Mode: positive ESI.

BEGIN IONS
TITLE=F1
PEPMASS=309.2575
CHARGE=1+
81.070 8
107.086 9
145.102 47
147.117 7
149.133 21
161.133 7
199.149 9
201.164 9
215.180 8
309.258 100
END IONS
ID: Best ion formula, uncertain: C23H33+. It comes off at 4.7 min.
Peak formulas, by exact mass: 81.070 = C6H9+; 107.086 = C8H11+; 145.102 = C11H13+ loss of C12H20; 147.117 = C11H15+ loss of C12H18; 149.133 = C11H17+ loss of C12H16; 161.133 = C12H17+ loss of C11H16; 199.149 = C15H19+ loss of C8H14; 201.164 = C15H21+ loss of C8H12; 215.180 = C16H23+ loss of C7H10; 309.258 = precursor

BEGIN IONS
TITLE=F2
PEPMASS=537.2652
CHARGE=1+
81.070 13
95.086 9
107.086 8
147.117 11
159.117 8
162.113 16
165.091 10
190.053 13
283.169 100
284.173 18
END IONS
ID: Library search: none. Formula candidates: C23H41N2O12+, score 0.22. Fragments with one fitting formula: 162.113 C7H16NO3+, 159.117 C12H15+, 147.117 C11H15+, 107.086 C8H11+, 95.086 C7H11+, 81.070 C6H9+. It comes off at 4.8 min.

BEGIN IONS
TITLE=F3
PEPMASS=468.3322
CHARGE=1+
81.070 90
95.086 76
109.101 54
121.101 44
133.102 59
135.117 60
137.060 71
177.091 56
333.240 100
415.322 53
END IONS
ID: C26H46NO6+; most likely C26H42O6 as [M+NH4]+. No structure assigned. It comes off at 4.8 min.
Peak formulas, by exact mass: 81.070 = C6H9+; 95.086 = C7H11+; 109.101 = C8H13+; 121.101 = C9H13+; 133.102 = C10H13+; 135.117 = C10H15+; 137.060 = C8H9O2+; 177.091 = C11H13O2+

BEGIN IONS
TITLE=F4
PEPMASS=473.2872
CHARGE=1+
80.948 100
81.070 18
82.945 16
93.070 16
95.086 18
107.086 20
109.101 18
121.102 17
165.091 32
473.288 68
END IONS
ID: Best ion formula, uncertain: C26H42NaO6+. It comes off at 4.9 min.
Peak formulas, by exact mass: 81.070 = C6H9+; 93.070 = C7H9+; 95.086 = C7H11+; 107.086 = C8H11+; 109.101 = C8H13+; 121.102 = C9H13+; 165.091 = C10H13O2+; 473.288 = precursor

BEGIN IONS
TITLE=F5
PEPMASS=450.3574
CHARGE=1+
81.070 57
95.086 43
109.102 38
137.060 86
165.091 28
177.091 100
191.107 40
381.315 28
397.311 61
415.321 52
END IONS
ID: Best ion formula, uncertain: C27H48NO4+. It comes off at 4.9 min.
Peak formulas, by exact mass: 81.070 = C6H9+; 95.086 = C7H11+; 109.102 = C8H13+; 137.060 = C8H9O2+; 165.091 = C10H13O2+; 177.091 = C11H13O2+; 191.107 = C12H15O2+; 397.311 = C27H41O2+ loss of 2 H2O + NH3; 415.321 = C27H43O3+ loss of H2O + NH3
Chance of each structure for C27H44O4 [M+NH4]+: Calcitetrol, C=C1C(=CC=C2CCCC3(C)C2CCC3C(C)CCC(O)C(C)(C)O)CC(O)CC1O: 0.10; something else: 0.90

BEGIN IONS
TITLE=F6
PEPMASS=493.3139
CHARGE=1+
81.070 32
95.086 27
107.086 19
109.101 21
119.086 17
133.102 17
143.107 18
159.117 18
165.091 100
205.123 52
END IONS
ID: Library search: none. Formula candidates: C26H46NaO7+, score 0.27. Fragments with one fitting formula: 159.117 C12H15+, 143.107 C8H15O2+, 133.102 C10H13+, 119.086 C9H11+, 109.101 C8H13+, 107.086 C8H11+, 95.086 C7H11+, 81.070 C6H9+. It comes off at 5.0 min.

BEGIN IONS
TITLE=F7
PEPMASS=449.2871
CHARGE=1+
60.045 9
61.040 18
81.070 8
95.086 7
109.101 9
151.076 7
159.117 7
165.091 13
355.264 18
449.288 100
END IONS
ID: Best ion formula, uncertain: C24H42NaO6+. A better scan would help confirm this. It comes off at 5.0 min.
Peak formulas, by exact mass: 81.070 = C6H9+; 95.086 = C7H11+; 109.101 = C8H13+; 151.076 = C9H11O2+; 159.117 = C12H15+; 165.091 = C10H13O2+; 355.264 = C24H35O2+ loss of H7NaO4; 449.288 = precursor

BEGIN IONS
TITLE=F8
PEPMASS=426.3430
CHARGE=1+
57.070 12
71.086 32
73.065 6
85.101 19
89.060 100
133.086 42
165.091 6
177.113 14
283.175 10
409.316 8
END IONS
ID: [M+NH4]+ of C21H44O7; a weak lead is CCCCCCCCCOCCOCCOCCOCCOCCOCCO or something close to it. It comes off at 5.1 min.
Peak formulas, by exact mass: 57.070 = C4H9+; 71.086 = C5H11+; 73.065 = C4H9O+; 85.101 = C6H13+; 89.060 = C4H9O2+; 133.086 = C6H13O3+; 165.091 = C10H13O2+; 177.113 = C8H17O4+; 283.175 = C12H27O7+ loss of C9H21N; 409.316 = C21H45O7+ loss of NH3
Chance of each structure for C21H44O7 [M+NH4]+: CCCCCCCCCOCCOCCOCCOCCOCCOCCO: 0.37; CC(C)CCCCCCOCCOCCOCCOCCOCCOCCO (in silico): 0.04; something else: 0.59

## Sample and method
Source: Homo sapiens
Acquired on: Q Exactive
Study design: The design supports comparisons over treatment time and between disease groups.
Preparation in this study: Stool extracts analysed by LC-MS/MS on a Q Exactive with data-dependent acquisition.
Sample: time: week 4; material: feces; clinical group: inflammatory bowel disease
Title: Untargeted Metabolomics Samples UCSD
